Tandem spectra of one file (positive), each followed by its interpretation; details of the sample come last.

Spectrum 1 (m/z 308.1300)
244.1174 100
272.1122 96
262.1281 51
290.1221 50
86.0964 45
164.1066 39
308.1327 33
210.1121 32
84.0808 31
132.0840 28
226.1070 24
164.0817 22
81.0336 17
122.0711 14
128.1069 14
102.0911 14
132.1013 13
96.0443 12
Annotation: Small ions: 164.1066 C10H14NO+, 128.1069 C7H14NO+, 102.0911 C5H12NO+, 96.0443 C5H6NO+, 86.0964 C5H12N+, 84.0808 C5H10N+, 81.0336 C5H5O+. Commonly read as 86.0964 (leucine or isoleucine immonium), 84.0808 (lysine or pipecolate immonium), though other structures fit. Formula: undetermined. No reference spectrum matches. Retention 23 s.

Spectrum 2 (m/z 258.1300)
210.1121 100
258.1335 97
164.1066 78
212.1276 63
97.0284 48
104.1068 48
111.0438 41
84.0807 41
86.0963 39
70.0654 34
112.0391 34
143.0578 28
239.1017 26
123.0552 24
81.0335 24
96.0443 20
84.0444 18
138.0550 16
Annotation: Peaks explained: 210.1121 C11H16NO3+, 164.1066 C10H14NO+. Best ion formula, uncertain: C12H20NO5+. Retention 24 s.

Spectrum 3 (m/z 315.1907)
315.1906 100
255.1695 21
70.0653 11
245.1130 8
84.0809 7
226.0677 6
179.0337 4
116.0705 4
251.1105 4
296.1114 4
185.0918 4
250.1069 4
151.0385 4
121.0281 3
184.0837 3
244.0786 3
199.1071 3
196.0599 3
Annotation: Neutral losses: C2H4O2 to 255.1695. Small ions: 116.0705 C5H10NO2+, 84.0809 C5H10N+, 70.0653 C4H8N+. Commonly read as 84.0809 (lysine or pipecolate immonium), 70.0653 (proline immonium), though other structures fit. Candidate ion formulas, none certain: C15H27N2O5+ (64% of fragment height). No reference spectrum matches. Retention 24 s.

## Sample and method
Organism or sample type: Mus musculus
Instrument: Q Exactive
Sample metadata: treatment: BBS (control); latitude and longitude as deposited: 42.06 N, 87.67 W; extract: methanol-water (1:1); sleep: ad libitum; method: C18 reverse phase, positive mode, Q Exactive; time: necropsy; strain: C57BL/6N; material: stool
Project: ONR Primary - Stool
Accession: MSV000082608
